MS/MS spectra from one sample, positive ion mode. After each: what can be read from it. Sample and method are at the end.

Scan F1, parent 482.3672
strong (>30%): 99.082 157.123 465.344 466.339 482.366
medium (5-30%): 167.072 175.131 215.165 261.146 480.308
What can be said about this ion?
The ion is C24H52NO8+. This scan alone may not settle the call. RT 331 s.

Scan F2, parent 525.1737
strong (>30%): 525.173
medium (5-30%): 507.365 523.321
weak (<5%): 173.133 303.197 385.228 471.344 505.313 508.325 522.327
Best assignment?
Small ions: 173.133 C13H17+. No confident formula. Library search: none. RT 348 s.

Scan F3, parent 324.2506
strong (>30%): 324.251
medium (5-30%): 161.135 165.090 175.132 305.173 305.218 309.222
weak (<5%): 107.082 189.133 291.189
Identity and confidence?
The ion is C17H35NNaO3+. This ion alone may not settle the call. RT 348 s.

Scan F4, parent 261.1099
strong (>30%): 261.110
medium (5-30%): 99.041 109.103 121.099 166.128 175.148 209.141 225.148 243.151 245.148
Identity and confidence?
Ion formula probably C13H18NaO4+. This ion alone may not settle the call. RT 358 s.

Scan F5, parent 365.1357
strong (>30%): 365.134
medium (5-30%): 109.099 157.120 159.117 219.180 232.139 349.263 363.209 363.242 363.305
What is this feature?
Ion formula probably C20H22NaO5+. This ion alone may not settle the call. RT 359 s.

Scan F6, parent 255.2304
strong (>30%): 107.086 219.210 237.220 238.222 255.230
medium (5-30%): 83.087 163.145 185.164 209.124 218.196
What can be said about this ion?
C16H31O2+; most likely C16H30O2 as [M+H]+. No structure assigned. Some main peaks are unassigned, so the spectrum may be mixed. RT 360 s.

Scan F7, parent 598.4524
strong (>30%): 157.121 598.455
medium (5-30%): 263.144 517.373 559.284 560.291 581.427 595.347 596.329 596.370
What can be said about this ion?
Ion formula probably C30H64NO10+. This ion alone may not settle the call. RT 371 s.

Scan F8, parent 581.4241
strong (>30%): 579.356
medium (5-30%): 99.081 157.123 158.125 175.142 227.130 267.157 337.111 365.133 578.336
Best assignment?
The ion is C30H61O10+. This scan alone may not settle the call. Some main peaks are unassigned, so the spectrum may be mixed. RT 372 s.

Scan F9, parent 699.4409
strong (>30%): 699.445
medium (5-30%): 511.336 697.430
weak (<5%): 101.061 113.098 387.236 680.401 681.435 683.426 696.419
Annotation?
Candidate ion formulas, none certain: C46H56FN4O+, score 0.36; C43H57F2N4O2+, score 0.13. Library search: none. RT 373 s.

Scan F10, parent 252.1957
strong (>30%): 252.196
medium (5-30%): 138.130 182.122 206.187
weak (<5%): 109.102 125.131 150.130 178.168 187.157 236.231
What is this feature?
The ion is C15H26NO2+. RT 375 s.

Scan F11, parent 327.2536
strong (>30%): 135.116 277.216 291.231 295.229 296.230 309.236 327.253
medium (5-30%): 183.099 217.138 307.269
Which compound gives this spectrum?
Ion formula probably C19H35O4+. Some main peaks are unassigned, so the spectrum may be mixed. RT 400 s.

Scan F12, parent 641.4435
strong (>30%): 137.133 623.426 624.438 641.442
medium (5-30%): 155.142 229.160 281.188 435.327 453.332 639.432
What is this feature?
Small ions: 137.133 C10H17+. Candidate ion formulas, none certain: C39H61O7+, score 0.17. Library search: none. RT 420 s.

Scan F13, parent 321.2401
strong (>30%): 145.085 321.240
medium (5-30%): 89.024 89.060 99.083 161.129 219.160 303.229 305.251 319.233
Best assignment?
C18H34NaO3+; most likely C18H34O3 as [M+Na]+. No structure assigned. This ion alone may not settle the call. RT 421 s.
Peak assignments: 321.240 C18H34NaO3+ (precursor); 303.229 C18H32NaO2+ loss of H2O; 145.085 C7H13O3+ loss of C11H21Na; 89.024 C3H5O3+

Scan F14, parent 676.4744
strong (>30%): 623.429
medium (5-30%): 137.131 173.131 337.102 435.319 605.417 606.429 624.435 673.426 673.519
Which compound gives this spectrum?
Candidate ion formulas, none certain: C39H66NO8+, score 0.12. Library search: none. RT 423 s.

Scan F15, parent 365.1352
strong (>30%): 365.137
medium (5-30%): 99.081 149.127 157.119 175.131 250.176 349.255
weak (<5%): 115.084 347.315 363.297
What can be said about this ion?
Small ions: 149.127 C6H17N2O2+, 99.081 C6H11O+. No confident formula. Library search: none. RT 438 s.

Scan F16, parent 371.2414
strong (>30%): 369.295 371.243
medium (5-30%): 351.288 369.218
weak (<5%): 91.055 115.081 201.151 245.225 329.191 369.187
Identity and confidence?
Small ions: 91.055 C7H7+. No confident formula. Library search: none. RT 466 s.

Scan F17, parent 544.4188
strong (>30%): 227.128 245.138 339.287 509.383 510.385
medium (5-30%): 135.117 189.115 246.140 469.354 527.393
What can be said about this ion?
Neutral losses: NH3 to 527.393, H2O + NH3 to 509.383. Small ions: 135.117 C10H15+. No confident formula. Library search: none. RT 491 s.

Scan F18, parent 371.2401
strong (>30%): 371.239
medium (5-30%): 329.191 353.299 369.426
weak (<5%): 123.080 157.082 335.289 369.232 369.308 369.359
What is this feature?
Ion formula probably C18H36NaO6+. RT 497 s.

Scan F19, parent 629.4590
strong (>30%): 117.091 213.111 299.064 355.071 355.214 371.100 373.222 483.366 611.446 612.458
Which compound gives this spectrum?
Neutral losses: H2O to 611.446. No confident formula. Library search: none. RT 510 s.

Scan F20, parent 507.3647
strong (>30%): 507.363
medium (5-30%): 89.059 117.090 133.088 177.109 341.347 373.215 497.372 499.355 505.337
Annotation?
Small ions: 89.059 C4H9O2+. Possible markers: 89.059 (polyethylene glycol unit). No confident formula. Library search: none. RT 516 s.

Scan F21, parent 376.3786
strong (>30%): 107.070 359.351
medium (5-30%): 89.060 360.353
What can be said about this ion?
Neutral losses: NH3 to 359.351. Small ions: 107.070 C4H11O3+, 89.060 C4H9O2+. No confident formula. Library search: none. RT 538 s.

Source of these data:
Organism listed for the study: Homo sapiens
Instrument: maXis
Preparation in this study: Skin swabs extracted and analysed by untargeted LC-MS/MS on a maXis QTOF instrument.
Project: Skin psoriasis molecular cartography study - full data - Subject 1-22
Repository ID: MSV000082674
